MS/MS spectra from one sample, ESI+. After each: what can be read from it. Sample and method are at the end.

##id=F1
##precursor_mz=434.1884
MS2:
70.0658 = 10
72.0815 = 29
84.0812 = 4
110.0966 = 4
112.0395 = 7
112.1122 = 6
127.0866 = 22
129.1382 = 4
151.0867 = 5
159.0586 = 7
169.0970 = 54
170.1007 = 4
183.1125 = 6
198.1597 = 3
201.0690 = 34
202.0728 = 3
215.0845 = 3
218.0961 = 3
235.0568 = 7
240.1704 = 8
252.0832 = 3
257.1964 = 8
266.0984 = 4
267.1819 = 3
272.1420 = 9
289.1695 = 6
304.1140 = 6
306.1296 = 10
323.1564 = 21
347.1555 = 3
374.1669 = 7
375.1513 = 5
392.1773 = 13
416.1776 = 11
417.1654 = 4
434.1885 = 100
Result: Likely formula C17H31N5O4S2 ([M+H]+, ion C17H32N5O4S2+). Class: Carboxylic acids and derivatives. Confidence 0.87. tR 9.0 min. Collision energy 35.
Peak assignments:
- 70.0658 = C4H8N+
- 72.0815 = C4H10N+
- 84.0812 = C5H10N+
- 110.0966 = C7H12N+
- 112.0395 = C5H6NO2+
- 112.1122 = C7H14N+
- 127.0866 = C6H11N2O+
- 129.1382 = C7H17N2+
- 151.0867 = C8H11N2O+
- 159.0586 = C6H11N2OS+
- 169.0970 = C8H13N2O2+
- 183.1125 = C9H15N2O2+
- 201.0690 = C8H13N2O2S+
- 218.0961 = C8H16N3O2S+
- 267.1819 = C13H23N4O2+
- 289.1695 = C12H25N4O2S+
- 347.1555 = C17H23N4O2S+ (H9NO2S lost)
- 434.1885 = precursor

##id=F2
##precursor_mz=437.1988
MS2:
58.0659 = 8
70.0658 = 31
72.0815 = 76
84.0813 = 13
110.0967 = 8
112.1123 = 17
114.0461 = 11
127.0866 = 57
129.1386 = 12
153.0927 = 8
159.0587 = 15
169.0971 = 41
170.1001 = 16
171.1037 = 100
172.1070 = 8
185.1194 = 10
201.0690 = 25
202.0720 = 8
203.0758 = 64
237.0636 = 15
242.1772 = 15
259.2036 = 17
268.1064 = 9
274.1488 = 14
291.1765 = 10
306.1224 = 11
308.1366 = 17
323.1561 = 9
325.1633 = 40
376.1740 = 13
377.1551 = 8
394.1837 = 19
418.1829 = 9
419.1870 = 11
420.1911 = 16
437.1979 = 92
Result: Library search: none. No confident formula. Fragments with one fitting formula: 129.1386 C7H17N2+, 127.0866 C6H11N2O+, 112.1123 C7H14N+, 110.0967 C7H12N+, 84.0813 C5H10N+, 72.0815 C4H10N+, 70.0658 C4H8N+. Possible markers: 70.0658 (proline immonium). tR 9.0 min. Collision energy 35.

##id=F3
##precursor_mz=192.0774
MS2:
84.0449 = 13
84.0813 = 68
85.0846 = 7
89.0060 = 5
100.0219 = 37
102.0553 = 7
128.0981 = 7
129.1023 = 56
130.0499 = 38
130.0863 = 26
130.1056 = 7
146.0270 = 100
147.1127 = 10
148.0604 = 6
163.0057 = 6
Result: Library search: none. No confident formula. Fragments with one fitting formula: 130.0863 C6H12NO2+, 129.1023 C6H13N2O+, 102.0553 C4H8NO2+, 84.0813 C5H10N+, 84.0449 C4H6NO+. Possible markers: 84.0813 (lysine or pipecolate immonium). The spectrum may be mixed. tR 9.0 min. Collision energy 35.

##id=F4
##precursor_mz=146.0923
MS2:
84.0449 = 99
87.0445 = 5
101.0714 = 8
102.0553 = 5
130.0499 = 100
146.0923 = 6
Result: Likely formula C5H11N3O2 ([M+H]+, ion C5H12N3O2+). Some main peaks are unassigned, so the spectrum may be mixed. tR 9.1 min. Collision energy 35.

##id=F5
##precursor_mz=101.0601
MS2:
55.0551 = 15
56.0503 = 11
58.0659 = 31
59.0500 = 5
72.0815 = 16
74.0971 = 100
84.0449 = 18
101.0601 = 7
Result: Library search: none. No confident formula. Losses from the precursor: CH2O2 to 55.0551. tR 9.1 min. Collision energy 35.

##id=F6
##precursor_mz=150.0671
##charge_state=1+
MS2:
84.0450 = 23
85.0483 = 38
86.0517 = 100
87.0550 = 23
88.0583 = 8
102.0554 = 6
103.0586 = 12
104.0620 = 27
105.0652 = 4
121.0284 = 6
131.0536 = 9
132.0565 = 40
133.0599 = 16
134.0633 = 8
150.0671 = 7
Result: Ion formula C5H10NO4+; adduct and structure open. What was isolated is the M+2 isotope of that ion. tR 9.2 min. Collision energy 35.

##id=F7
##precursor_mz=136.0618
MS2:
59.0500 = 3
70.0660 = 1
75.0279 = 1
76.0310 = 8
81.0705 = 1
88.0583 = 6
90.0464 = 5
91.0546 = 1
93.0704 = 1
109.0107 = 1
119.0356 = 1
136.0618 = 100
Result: Best ion formula, uncertain: C5H6N5+. This spectrum alone may not be enough to confirm it. tR 9.2 min. Collision energy 35.

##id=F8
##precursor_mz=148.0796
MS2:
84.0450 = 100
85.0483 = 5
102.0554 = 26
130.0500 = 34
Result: [M+H]+ of C5H10N2O3, probably Glutamine, NC(=O)CCC(N)C(=O)O. What was isolated is the M+1 isotope of that ion. Confidence 0.85. The spectrum may be mixed. tR 9.2 min. Collision energy 35.

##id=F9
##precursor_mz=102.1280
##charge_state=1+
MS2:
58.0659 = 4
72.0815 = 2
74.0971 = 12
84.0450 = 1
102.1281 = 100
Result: [M+H]+ of C6H15N, probably Triethylamine, CCN(CC)CC. Class: Organonitrogen compounds. Confidence 0.77. tR 9.3 min. Collision energy 35.
Ranked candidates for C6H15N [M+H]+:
- Triethylamine, CCN(CC)CC (0.77)
- not listed (0.23)
Peak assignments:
- 58.0659 = C3H8N+ (C3H8 lost)
- 72.0815 = C4H10N+ (C2H6 lost)
- 74.0971 = C4H12N+ (C2H4 lost)
- 102.1281 = precursor

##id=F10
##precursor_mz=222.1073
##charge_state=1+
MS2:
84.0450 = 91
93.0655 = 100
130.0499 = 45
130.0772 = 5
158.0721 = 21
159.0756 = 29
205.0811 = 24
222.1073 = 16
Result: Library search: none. No confident formula. Losses from the precursor: NH3 to 205.0811, C5H7NO3 to 93.0655. Fragments with one fitting formula: 130.0499 C5H8NO3+, 84.0450 C4H6NO+. Possible markers: 84.0450 (glutamate or glutamine fragment). tR 9.3 min. Collision energy 35.

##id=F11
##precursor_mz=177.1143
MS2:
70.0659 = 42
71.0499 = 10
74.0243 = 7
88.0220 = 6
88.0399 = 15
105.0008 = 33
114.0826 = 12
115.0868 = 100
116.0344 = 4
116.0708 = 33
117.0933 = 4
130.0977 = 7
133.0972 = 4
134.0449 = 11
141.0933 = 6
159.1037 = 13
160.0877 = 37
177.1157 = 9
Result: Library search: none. No confident formula. Losses from the precursor: NH3 to 160.0877, H2O to 159.1037. Fragments with one fitting formula: 160.0877 C9H10N3+. tR 9.3 min. Collision energy 35.

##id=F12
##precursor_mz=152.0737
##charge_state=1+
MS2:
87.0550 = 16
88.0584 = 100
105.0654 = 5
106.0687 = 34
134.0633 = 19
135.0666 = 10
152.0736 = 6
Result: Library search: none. No confident formula. Losses from the precursor: H2O to 134.0633, CH2O2 to 106.0687, CH2O2 + H2O to 88.0584. tR 9.3 min. Collision energy 35.

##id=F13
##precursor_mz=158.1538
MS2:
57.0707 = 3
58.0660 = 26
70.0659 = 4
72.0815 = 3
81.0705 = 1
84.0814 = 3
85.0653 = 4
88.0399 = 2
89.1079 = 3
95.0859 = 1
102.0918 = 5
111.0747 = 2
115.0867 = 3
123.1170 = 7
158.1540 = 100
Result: [M+H]+ of C9H19NO, probably 2,2,6,6-Tetramethyl-4-piperidinol, CC1(C)CC(O)CC(C)(C)N1. Confidence 0.74. tR 9.4 min. Collision energy 35.
Ranked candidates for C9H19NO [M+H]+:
- 2,2,6,6-Tetramethyl-4-piperidinol, CC1(C)CC(O)CC(C)(C)N1 (0.74)
- not listed (0.26)
Peak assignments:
- 57.0707 = C4H9+
- 58.0660 = C3H8N+
- 70.0659 = C4H8N+ (C5H12O lost)
- 72.0815 = C4H10N+ (C5H10O lost)
- 81.0705 = C6H9+ (C3H11NO lost)
- 84.0814 = C5H10N+ tetrahydropyridinium (piperidine type)
- 85.0653 = C5H9O+ (C4H11N lost)
- 95.0859 = C7H11+ (C2H9NO lost)
- 102.0918 = C5H12NO+ (C4H8 lost)
- 123.1170 = C9H15+ (H2O + NH3 lost)
- 158.1540 = precursor

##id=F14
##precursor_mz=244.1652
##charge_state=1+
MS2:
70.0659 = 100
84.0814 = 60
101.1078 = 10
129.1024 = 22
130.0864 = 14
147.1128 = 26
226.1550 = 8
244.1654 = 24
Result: [M+H]+ of C11H21N3O3; a weak lead is Lysylproline, NCCCCC(N)C(=O)N1CCCC1C(=O)O or something close to it. Class: Carboxylic acids and derivatives. Confidence 0.50. tR 9.4 min. Collision energy 35.
Ranked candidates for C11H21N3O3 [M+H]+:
- Lysylproline, NCCCCC(N)C(=O)N1CCCC1C(=O)O (0.17)
- prolyllysine, NCCCCC(NC(=O)C1CCCN1)C(=O)O (0.14)
- not listed (0.69)
Peak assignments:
- 70.0659 = C4H8N+
- 84.0814 = C5H10N+
- 101.1078 = C5H13N2+
- 129.1024 = C6H13N2O+
- 130.0864 = C6H12NO2+
- 147.1128 = C6H15N2O2+ (C5H7NO lost)
- 226.1550 = C11H20N3O2+ (H2O lost)
- 244.1654 = precursor

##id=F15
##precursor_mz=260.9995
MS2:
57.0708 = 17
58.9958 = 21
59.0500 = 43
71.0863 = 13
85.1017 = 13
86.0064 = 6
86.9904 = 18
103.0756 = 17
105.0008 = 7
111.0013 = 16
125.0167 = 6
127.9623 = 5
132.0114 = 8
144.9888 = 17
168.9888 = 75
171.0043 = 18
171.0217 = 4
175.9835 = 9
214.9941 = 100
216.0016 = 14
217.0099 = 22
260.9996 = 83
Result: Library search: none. No confident formula. Losses from the precursor: CO2 to 217.0099, CH2O2 to 214.9941. tR 9.5 min. Collision energy 35.

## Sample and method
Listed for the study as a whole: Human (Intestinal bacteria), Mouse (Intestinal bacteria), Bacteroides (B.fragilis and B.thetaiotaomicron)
Instrument: Thermo Q-Exactive HF
Method: HILIC-HRMS
Material: microbial cells
Time: 24 h
Treatment: 13C-labelled inulin tracer
This injection: sample source: Human feces
Data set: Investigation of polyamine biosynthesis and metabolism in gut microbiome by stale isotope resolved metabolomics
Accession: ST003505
